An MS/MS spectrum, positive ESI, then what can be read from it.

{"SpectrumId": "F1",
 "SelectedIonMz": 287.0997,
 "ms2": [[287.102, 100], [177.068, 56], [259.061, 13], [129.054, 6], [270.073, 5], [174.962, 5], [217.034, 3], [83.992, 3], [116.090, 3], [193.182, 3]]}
Tentative composition C13H16N2NaO4+.
Peak assignments: 287.102: C13H16N2NaO4+ (precursor); 270.073: C13H13NNaO4+ (NH3 lost); 129.054: C6H9O3+ (C7H7N2NaO lost)
